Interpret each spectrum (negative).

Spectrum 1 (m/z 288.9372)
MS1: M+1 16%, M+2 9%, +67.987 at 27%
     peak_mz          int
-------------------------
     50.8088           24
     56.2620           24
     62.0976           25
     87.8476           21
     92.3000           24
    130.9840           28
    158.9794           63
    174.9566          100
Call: Reads as inorganic or metal-containing ion. Retention time: 117 s. CE 30.

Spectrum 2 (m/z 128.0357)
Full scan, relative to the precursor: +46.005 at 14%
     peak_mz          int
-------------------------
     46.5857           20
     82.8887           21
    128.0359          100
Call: The ion is C5H6NO3-. This scan alone may not settle the call. Retention time: 117 s. CE 30.

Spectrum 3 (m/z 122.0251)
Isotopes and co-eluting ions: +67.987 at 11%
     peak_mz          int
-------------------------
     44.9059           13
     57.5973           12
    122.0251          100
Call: Ion formula probably C6H4NO2-. This scan alone may not settle the call. Retention time: 117 s. CE 30.

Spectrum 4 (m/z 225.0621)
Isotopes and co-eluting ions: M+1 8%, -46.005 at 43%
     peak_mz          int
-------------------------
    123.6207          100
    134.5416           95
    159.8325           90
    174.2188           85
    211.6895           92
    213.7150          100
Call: The ion is C7H13O8-. This scan alone may not settle the call. Some main peaks are unassigned, so the spectrum may be mixed. Retention time: 118 s. CE 30.

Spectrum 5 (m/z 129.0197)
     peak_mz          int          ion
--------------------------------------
     59.0142          100    C2H3O2-
     70.0992           33
     85.0296           55    C4H5O2-
     85.0668           27
Call: Likely formula C5H6O4 ([M-H]-, ion C5H5O4-). The spectrum may be mixed. Retention time: 119 s. CE 30.
Structure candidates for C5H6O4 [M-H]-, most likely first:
  4-hydroxyoxane-2,6-dione, O=C1CC(O)CC(=O)O1 (in silico): 7%
  2-oxoethyl 2-hydroxyprop-2-enoate, C=C(O)C(=O)OCC=O: 3%
  none of these: 90%

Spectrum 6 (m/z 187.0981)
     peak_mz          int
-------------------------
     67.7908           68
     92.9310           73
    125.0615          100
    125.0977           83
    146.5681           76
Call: Likely formula C9H16O4 ([M-H]-, ion C9H15O4-). Some main peaks are unassigned, so the spectrum may be mixed. The spectrum may be mixed. Retention time: 119 s. CE 30.

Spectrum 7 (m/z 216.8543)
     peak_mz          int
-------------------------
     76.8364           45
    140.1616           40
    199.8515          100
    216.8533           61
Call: Reads as inorganic or metal-containing ion. This scan alone may not settle the call. Retention time: 119 s. CE 30.

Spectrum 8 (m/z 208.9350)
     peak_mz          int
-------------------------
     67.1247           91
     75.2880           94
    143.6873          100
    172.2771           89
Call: Ion formula probably C5H3Cl2N2OS-. This scan alone may not settle the call. Some main peaks are unassigned, so the spectrum may be mixed. Retention time: 120 s. CE 30.

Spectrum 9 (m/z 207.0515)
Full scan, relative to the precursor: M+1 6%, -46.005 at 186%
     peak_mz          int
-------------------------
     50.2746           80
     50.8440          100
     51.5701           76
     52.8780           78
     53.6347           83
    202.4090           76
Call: The ion is C7H11O7-. This scan alone may not settle the call. Some main peaks are unassigned, so the spectrum may be mixed. Retention time: 120 s. CE 30.

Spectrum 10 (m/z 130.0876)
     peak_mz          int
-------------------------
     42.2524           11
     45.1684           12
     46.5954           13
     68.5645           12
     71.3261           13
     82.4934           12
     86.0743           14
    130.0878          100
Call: The ion is C6H12NO2-. This scan alone may not settle the call. Retention time: 120 s. CE 30.

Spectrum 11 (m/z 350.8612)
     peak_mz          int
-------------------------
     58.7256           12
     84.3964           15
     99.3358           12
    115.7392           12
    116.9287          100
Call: Reads as inorganic or metal-containing ion. This scan alone may not settle the call. Retention time: 121 s. CE 30.

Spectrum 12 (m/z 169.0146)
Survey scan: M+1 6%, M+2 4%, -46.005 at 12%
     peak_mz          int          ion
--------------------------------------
     46.8875           16
     88.6113           19
    115.7931           15
    125.0252          100    C6H5O3-
    139.6697           19
    169.0152           59 C7H5O5- (precursor)
Call: The ion is C7H5O5-. This scan alone may not settle the call. Retention time: 121 s. CE 30.

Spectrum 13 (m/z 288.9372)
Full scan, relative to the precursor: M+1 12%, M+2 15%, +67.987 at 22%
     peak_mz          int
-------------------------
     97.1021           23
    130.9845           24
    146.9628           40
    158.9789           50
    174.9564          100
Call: Reads as inorganic or metal-containing ion. Retention time: 121 s. CE 30.

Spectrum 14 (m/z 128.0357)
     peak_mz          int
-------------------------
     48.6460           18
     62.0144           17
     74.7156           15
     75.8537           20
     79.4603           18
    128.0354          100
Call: The ion is C5H6NO3-. This scan alone may not settle the call. Retention time: 121 s. CE 30.

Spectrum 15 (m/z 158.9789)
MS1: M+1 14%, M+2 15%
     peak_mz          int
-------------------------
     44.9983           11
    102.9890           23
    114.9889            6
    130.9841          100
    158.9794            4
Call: Reads as magnesium adduct ion (MgC3H3O6-). Retention time: 121 s. CE 30.

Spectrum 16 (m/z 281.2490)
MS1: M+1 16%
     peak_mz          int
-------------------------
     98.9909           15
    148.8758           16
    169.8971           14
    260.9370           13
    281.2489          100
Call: Ion formula probably C18H33O2-. Retention time: 122 s. CE 30.

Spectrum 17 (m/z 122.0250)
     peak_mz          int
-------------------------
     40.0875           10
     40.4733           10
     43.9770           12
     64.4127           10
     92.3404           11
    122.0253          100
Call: The ion is C6H4NO2-. This scan alone may not settle the call. Retention time: 122 s. CE 30.

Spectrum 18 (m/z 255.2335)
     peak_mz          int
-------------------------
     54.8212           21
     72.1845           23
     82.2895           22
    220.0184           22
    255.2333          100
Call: The ion is C16H31O2-. This scan alone may not settle the call. The spectrum may be mixed. Retention time: 122 s. CE 30.

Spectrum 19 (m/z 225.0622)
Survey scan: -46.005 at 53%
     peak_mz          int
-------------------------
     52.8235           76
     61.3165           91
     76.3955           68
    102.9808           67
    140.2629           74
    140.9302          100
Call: The ion is C7H13O8-. This scan alone may not settle the call. Some main peaks are unassigned, so the spectrum may be mixed. Retention time: 122 s. CE 30.

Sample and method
Source: Staphylococcus xylosus
MS platform: Thermo Orbitrap Exploris 120
Preparation in this study: Milk culture extracted with methanol and methyl tert-butyl ether, filtered 0.22 um; reversed-phase UHPLC (HSS T3) on Orbitrap, full scan m/z 70-1050, positive and negative ESI; Compound Discoverer.
Group: psychrophile
Method: negative ion mode
Treatment: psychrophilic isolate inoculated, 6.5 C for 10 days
Material: sterilized milk culture
Strain: isolate E63
Title: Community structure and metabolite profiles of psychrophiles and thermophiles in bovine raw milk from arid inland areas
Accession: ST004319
